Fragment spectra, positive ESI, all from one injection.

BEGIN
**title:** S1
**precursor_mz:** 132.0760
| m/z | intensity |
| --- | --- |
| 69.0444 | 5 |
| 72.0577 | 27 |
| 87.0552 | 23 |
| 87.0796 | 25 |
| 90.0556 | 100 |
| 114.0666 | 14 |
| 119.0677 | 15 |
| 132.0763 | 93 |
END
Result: C4H10N3O2+; most likely C4H9N3O2 as [M+H]+. No structure assigned. Likely class: Carboxylic acids and derivatives. This scan alone may not settle the call. Elutes at 14 s.
Possible structures for C4H9N3O2 [M+H]+ (probability): Creatine, CN(CC(=O)O)C(=N)N (40%); 2-carbamimidamidopropanoic acid, CC(NC(=N)N)C(=O)O (9%); 2-[[(E)-aminomethylideneamino]-methylamino]acetic acid, CN(CC(=O)O)N=CN (3%); something else (48%)
Annotated peaks: 132.0763 C4H10N3O2+ (precursor); 114.0666 C4H8N3O+ (H2O lost); 90.0556 C3H8NO2+ (CH2N2 lost); 87.0552 C3H7N2O+ (CH3NO lost); 69.0444 C3H5N2+ (CH5NO2 lost)

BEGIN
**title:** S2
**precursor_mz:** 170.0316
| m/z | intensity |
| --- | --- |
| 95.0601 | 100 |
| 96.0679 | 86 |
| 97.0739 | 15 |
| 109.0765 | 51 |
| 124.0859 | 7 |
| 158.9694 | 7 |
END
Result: Tentative composition C4H9KN3O2+. This ion alone may not settle the call. Some main peaks are unassigned, so the spectrum may be mixed. Elutes at 14 s.

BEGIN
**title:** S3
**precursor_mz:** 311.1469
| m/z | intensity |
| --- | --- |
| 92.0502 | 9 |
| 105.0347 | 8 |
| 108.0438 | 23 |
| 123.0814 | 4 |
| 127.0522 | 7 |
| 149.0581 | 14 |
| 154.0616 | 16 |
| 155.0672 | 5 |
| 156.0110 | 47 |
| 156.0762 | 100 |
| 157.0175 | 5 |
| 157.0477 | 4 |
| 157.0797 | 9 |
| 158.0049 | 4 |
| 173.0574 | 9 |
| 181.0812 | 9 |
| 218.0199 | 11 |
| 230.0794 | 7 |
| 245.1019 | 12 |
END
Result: The ion at 156.0762 would be the monomer if this is a proton-bound dimer. Low-mass fragments fit 156.0762 C6H10N3O2+, 108.0438 C6H6NO+. Elutes at 232 s.

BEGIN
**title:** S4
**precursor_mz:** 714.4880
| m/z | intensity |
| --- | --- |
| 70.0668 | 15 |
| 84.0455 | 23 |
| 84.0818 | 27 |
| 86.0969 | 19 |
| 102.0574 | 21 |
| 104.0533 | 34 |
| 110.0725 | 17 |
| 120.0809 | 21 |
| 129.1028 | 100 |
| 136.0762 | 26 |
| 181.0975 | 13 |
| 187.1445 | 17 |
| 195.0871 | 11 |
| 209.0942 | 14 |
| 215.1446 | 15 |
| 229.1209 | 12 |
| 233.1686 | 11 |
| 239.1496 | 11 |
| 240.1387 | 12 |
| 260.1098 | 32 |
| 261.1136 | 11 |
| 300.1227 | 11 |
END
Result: Low-mass fragments fit 120.0809 C8H10N+. Commonly read as 120.0809 (phenylalanine immonium), though other structures fit. Elutes at 242 s.

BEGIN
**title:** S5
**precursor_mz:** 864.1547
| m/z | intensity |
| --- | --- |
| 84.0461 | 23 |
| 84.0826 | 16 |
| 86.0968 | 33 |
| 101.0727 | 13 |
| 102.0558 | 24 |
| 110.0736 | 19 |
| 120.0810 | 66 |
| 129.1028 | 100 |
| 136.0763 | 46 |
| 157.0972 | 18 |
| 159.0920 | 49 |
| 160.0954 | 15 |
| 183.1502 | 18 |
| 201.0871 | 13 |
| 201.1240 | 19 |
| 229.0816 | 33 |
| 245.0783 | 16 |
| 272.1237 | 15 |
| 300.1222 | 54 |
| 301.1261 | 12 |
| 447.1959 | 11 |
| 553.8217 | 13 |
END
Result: Low-mass fragments fit 157.0972 C7H13N2O2+, 120.0810 C8H10N+, 86.0968 C5H12N+. Commonly read as 120.0810 (phenylalanine immonium), 86.0968 (leucine or isoleucine immonium), though other structures fit. Elutes at 258 s.

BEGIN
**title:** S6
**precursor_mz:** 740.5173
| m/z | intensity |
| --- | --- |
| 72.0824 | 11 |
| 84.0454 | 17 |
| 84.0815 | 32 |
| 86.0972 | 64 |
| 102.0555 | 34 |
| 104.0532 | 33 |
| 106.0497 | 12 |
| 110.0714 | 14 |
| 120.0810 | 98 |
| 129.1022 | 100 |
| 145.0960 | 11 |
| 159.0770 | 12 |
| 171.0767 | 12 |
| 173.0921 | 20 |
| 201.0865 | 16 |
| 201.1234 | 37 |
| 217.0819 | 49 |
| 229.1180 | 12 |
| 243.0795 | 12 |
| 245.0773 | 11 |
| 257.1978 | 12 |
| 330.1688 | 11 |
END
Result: Low-mass fragments fit 129.1022 C6H13N2O+, 120.0810 C8H10N+, 106.0497 C3H8NO3+. Commonly read as 120.0810 (phenylalanine immonium), though other structures fit. Elutes at 267 s.

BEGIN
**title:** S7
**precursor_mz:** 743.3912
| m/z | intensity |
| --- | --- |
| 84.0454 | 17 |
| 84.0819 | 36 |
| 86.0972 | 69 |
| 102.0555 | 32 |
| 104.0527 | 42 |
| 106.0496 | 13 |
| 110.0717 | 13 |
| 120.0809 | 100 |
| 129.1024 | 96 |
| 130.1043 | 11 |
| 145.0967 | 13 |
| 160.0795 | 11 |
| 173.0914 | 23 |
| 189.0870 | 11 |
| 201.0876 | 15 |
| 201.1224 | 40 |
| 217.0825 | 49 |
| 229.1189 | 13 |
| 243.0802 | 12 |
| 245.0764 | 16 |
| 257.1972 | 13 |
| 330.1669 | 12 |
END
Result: Low-mass fragments fit 173.0914 C7H13N2O3+, 145.0967 C6H13N2O2+, 129.1024 C6H13N2O+, 120.0809 C8H10N+, 106.0496 C3H8NO3+. Commonly read as 120.0809 (phenylalanine immonium), though other structures fit. Elutes at 268 s.

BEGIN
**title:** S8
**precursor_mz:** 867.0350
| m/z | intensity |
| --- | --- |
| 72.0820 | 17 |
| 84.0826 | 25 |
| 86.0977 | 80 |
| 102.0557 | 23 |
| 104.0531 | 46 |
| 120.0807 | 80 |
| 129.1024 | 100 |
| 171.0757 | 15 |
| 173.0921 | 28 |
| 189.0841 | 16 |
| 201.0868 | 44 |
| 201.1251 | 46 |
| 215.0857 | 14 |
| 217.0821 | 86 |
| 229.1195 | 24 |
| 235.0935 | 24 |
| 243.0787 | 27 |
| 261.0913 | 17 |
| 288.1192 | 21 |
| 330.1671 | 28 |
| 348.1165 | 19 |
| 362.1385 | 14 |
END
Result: Low-mass fragments fit 171.0757 C7H11N2O3+, 129.1024 C6H13N2O+, 120.0807 C8H10N+. Commonly read as 120.0807 (phenylalanine immonium), though other structures fit. Elutes at 268 s.

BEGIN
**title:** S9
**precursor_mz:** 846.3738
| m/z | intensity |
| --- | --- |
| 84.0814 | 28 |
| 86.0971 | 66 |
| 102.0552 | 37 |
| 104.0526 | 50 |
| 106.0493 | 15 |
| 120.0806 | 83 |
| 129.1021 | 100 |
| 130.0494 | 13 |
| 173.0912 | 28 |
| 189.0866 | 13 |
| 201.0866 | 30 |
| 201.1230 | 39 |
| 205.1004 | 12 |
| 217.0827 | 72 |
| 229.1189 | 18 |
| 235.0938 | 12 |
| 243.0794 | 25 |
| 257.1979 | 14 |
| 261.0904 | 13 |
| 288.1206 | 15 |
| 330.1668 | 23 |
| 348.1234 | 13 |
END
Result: Low-mass fragments fit 173.0912 C7H13N2O3+, 130.0494 C5H8NO3+, 129.1021 C6H13N2O+, 120.0806 C8H10N+, 106.0493 C3H8NO3+, 102.0552 C4H8NO2+. Commonly read as 120.0806 (phenylalanine immonium), though other structures fit. Elutes at 270 s.

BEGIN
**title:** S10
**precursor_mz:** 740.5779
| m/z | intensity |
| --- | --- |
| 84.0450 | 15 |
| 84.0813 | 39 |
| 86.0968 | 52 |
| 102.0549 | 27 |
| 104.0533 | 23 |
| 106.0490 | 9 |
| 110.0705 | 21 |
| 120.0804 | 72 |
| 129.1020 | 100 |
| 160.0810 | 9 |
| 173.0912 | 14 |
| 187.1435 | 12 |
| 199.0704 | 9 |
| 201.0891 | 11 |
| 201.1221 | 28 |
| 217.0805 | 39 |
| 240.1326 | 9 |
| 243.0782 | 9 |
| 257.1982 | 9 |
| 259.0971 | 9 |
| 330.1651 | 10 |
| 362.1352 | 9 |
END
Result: Low-mass fragments fit 173.0912 C7H13N2O3+, 129.1020 C6H13N2O+, 120.0804 C8H10N+, 110.0705 C5H8N3+, 106.0490 C3H8NO3+, 102.0549 C4H8NO2+, 86.0968 C5H12N+. Commonly read as 120.0804 (phenylalanine immonium), 110.0705 (histidine immonium), 86.0968 (leucine or isoleucine immonium), though other structures fit. Elutes at 276 s.

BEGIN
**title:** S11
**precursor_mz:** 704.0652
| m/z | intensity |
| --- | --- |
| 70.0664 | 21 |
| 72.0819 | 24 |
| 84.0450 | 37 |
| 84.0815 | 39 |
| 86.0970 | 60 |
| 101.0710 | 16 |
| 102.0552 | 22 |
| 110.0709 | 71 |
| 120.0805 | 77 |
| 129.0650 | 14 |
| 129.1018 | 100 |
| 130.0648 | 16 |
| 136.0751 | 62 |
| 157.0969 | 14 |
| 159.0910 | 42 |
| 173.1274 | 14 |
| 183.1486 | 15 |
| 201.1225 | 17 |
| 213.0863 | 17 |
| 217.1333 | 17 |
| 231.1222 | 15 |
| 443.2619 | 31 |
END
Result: Low-mass fragments fit 159.0910 C10H11N2+, 157.0969 C7H13N2O2+, 136.0751 C8H10NO+, 130.0648 C9H8N+, 129.1018 C6H13N2O+, 129.0650 C5H9N2O2+, 120.0805 C8H10N+, 110.0709 C5H8N3+, 102.0552 C4H8NO2+, 101.0710 C4H9N2O+. Commonly read as 159.0910 (tryptophan immonium), 136.0751 (tyrosine immonium), 130.0648 (indole methylene), though other structures fit. Elutes at 279 s.

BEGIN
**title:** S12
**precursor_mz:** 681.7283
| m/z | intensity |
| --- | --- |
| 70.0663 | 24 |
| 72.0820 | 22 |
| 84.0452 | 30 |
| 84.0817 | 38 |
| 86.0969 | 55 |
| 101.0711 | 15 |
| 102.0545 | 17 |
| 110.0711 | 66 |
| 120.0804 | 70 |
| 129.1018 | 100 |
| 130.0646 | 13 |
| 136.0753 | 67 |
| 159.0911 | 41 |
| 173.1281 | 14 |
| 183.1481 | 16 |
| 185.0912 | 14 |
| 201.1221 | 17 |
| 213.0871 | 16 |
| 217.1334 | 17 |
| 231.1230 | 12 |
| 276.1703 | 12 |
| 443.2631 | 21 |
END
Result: Low-mass fragments fit 173.1281 C8H17N2O2+, 159.0911 C10H11N2+, 136.0753 C8H10NO+, 130.0646 C9H8N+, 129.1018 C6H13N2O+, 120.0804 C8H10N+, 110.0711 C5H8N3+, 102.0545 C4H8NO2+, 101.0711 C4H9N2O+. Commonly read as 159.0911 (tryptophan immonium), 136.0753 (tyrosine immonium), 120.0804 (phenylalanine immonium), though other structures fit. Elutes at 279 s.

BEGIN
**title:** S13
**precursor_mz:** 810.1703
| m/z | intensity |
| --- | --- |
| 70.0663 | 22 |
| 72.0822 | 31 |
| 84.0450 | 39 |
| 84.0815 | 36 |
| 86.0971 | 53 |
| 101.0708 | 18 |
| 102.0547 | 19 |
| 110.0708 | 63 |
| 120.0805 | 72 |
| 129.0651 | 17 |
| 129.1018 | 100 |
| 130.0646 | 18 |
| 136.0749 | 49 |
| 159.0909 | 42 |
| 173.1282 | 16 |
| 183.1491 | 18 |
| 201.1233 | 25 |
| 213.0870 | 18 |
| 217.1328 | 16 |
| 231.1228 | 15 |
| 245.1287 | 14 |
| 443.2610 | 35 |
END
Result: Low-mass fragments fit 173.1282 C8H17N2O2+, 159.0909 C10H11N2+, 130.0646 C9H8N+, 129.1018 C6H13N2O+, 129.0651 C5H9N2O2+, 120.0805 C8H10N+, 110.0708 C5H8N3+, 102.0547 C4H8NO2+, 101.0708 C4H9N2O+. Commonly read as 159.0909 (tryptophan immonium), 130.0646 (indole methylene), 120.0805 (phenylalanine immonium), though other structures fit. Elutes at 280 s.

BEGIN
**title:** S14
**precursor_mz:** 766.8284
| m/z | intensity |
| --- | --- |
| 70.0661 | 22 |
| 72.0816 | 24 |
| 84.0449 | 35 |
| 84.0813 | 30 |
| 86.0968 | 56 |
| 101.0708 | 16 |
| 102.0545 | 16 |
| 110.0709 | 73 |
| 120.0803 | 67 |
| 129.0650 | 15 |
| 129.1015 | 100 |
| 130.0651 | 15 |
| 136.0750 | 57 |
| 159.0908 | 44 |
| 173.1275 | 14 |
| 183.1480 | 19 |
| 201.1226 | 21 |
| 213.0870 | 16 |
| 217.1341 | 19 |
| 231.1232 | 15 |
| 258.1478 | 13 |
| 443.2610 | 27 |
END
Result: Low-mass fragments fit 159.0908 C10H11N2+, 130.0651 C9H8N+, 129.0650 C5H9N2O2+, 120.0803 C8H10N+, 110.0709 C5H8N3+, 102.0545 C4H8NO2+, 101.0708 C4H9N2O+, 86.0968 C5H12N+. Commonly read as 159.0908 (tryptophan immonium), 130.0651 (indole methylene), 120.0803 (phenylalanine immonium), though other structures fit. Elutes at 281 s.

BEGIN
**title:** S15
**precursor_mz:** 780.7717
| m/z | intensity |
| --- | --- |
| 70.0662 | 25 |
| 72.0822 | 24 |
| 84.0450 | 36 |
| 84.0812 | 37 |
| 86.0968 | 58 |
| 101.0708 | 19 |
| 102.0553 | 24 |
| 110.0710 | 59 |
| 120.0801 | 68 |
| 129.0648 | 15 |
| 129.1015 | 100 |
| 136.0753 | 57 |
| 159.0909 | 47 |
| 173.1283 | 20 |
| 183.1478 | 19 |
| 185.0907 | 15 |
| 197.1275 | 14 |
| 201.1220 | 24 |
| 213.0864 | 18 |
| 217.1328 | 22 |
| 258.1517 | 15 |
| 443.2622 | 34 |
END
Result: Low-mass fragments fit 173.1283 C8H17N2O2+, 159.0909 C10H11N2+, 136.0753 C8H10NO+, 129.0648 C5H9N2O2+, 120.0801 C8H10N+, 110.0710 C5H8N3+, 102.0553 C4H8NO2+, 101.0708 C4H9N2O+, 86.0968 C5H12N+, 84.0812 C5H10N+. Commonly read as 159.0909 (tryptophan immonium), 136.0753 (tyrosine immonium), 120.0801 (phenylalanine immonium), though other structures fit. Elutes at 281 s.

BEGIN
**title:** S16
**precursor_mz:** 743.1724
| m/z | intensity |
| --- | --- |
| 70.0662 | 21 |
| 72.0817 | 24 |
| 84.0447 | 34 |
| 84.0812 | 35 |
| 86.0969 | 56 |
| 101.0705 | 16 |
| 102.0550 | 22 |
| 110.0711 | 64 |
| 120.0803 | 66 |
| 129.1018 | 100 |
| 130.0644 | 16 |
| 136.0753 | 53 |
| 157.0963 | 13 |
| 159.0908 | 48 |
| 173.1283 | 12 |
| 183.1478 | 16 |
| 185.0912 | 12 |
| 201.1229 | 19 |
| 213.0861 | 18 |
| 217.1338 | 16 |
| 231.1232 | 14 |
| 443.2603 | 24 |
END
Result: Low-mass fragments fit 173.1283 C8H17N2O2+, 159.0908 C10H11N2+, 136.0753 C8H10NO+, 130.0644 C9H8N+, 129.1018 C6H13N2O+, 120.0803 C8H10N+, 110.0711 C5H8N3+, 102.0550 C4H8NO2+, 101.0705 C4H9N2O+, 84.0447 C4H6NO+. Commonly read as 159.0908 (tryptophan immonium), 136.0753 (tyrosine immonium), 130.0644 (indole methylene), though other structures fit. Elutes at 282 s.

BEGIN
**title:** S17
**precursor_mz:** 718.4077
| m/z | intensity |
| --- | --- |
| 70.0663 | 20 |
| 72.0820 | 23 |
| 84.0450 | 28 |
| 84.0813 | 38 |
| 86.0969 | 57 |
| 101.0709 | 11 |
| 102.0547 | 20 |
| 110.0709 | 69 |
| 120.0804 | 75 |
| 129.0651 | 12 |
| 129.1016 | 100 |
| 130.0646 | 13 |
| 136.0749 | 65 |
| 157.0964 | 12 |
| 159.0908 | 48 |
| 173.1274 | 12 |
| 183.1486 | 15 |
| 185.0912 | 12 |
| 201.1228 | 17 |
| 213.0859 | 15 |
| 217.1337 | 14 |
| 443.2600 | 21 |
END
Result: Low-mass fragments fit 159.0908 C10H11N2+, 157.0964 C7H13N2O2+, 130.0646 C9H8N+, 129.1016 C6H13N2O+, 129.0651 C5H9N2O2+, 120.0804 C8H10N+, 110.0709 C5H8N3+, 102.0547 C4H8NO2+, 101.0709 C4H9N2O+. Commonly read as 159.0908 (tryptophan immonium), 120.0804 (phenylalanine immonium), 110.0709 (histidine immonium), though other structures fit. Elutes at 282 s.

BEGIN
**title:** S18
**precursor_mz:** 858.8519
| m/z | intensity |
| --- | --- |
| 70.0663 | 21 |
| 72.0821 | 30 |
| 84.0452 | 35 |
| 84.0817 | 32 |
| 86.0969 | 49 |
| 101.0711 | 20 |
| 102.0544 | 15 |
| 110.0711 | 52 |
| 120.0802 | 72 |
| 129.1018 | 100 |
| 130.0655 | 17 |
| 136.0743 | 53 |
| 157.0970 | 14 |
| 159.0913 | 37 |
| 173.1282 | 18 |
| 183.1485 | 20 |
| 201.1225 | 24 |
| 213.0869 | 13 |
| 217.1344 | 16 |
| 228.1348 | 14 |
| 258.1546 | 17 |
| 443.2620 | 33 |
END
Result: Low-mass fragments fit 173.1282 C8H17N2O2+, 159.0913 C10H11N2+, 157.0970 C7H13N2O2+, 129.1018 C6H13N2O+, 120.0802 C8H10N+, 110.0711 C5H8N3+, 102.0544 C4H8NO2+, 101.0711 C4H9N2O+. Commonly read as 159.0913 (tryptophan immonium), 120.0802 (phenylalanine immonium), 110.0711 (histidine immonium), though other structures fit. Elutes at 282 s.

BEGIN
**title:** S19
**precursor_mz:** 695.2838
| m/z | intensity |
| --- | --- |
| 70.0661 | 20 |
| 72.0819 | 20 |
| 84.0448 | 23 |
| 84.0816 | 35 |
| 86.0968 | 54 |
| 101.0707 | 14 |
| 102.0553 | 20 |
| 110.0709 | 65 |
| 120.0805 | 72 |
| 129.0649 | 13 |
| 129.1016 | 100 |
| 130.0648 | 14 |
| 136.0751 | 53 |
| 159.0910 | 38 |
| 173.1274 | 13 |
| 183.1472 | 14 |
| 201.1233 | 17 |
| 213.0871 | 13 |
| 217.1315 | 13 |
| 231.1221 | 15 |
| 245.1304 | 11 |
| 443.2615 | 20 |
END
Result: Low-mass fragments fit 159.0910 C10H11N2+, 136.0751 C8H10NO+, 130.0648 C9H8N+, 129.1016 C6H13N2O+, 129.0649 C5H9N2O2+, 120.0805 C8H10N+, 110.0709 C5H8N3+, 102.0553 C4H8NO2+, 101.0707 C4H9N2O+, 86.0968 C5H12N+, 84.0448 C4H6NO+. Commonly read as 159.0910 (tryptophan immonium), 136.0751 (tyrosine immonium), 120.0805 (phenylalanine immonium), though other structures fit. Elutes at 283 s.

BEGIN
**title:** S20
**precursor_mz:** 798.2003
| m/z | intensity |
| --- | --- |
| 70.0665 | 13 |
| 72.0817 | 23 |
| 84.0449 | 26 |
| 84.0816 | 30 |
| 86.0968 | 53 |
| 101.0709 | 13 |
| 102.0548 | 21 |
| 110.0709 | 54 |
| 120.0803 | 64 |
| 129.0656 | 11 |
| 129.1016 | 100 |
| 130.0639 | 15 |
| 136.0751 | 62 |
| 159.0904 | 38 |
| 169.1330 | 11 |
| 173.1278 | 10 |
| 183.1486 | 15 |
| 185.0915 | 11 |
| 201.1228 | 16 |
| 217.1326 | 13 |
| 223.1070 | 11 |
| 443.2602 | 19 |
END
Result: Low-mass fragments fit 173.1278 C8H17N2O2+, 169.1330 C9H17N2O+, 136.0751 C8H10NO+, 129.1016 C6H13N2O+, 129.0656 C5H9N2O2+, 120.0803 C8H10N+, 110.0709 C5H8N3+, 102.0548 C4H8NO2+, 101.0709 C4H9N2O+, 86.0968 C5H12N+. Commonly read as 136.0751 (tyrosine immonium), 120.0803 (phenylalanine immonium), 110.0709 (histidine immonium), though other structures fit. Elutes at 283 s.

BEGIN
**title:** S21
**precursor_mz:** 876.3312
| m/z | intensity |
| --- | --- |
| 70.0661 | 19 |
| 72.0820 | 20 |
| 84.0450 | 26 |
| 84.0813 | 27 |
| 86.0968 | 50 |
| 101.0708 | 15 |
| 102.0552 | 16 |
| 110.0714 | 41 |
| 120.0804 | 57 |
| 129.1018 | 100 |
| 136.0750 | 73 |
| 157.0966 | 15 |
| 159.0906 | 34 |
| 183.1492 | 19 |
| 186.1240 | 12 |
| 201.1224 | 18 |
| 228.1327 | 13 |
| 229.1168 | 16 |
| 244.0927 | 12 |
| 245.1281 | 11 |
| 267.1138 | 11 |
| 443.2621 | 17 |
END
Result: Low-mass fragments fit 159.0906 C10H11N2+, 157.0966 C7H13N2O2+, 136.0750 C8H10NO+, 129.1018 C6H13N2O+, 120.0804 C8H10N+, 102.0552 C4H8NO2+, 101.0708 C4H9N2O+, 86.0968 C5H12N+. Commonly read as 159.0906 (tryptophan immonium), 136.0750 (tyrosine immonium), 120.0804 (phenylalanine immonium), though other structures fit. Elutes at 283 s.

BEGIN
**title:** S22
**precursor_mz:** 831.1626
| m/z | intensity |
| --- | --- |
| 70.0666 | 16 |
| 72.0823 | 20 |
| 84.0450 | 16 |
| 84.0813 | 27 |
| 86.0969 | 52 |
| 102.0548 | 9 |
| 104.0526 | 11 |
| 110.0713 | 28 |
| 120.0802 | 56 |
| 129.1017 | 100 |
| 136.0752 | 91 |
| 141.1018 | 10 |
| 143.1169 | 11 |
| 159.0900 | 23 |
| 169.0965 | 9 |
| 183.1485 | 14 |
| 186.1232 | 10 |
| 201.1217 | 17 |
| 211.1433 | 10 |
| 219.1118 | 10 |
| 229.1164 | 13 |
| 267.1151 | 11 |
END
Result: Low-mass fragments fit 169.0965 C8H13N2O2+, 141.1018 C7H13N2O+, 136.0752 C8H10NO+, 129.1017 C6H13N2O+, 120.0802 C8H10N+, 102.0548 C4H8NO2+. Commonly read as 136.0752 (tyrosine immonium), 120.0802 (phenylalanine immonium), though other structures fit. Elutes at 284 s.

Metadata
Source: Rattus sp.
Mass spectrometer: maXis
Preparation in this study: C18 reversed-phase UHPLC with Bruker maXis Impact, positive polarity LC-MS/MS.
Extract: dilution 1X
Material: pelvic floor muscle
Study: Rat Pelvic Floor Muscles Test Dataset Upload 2
Accession: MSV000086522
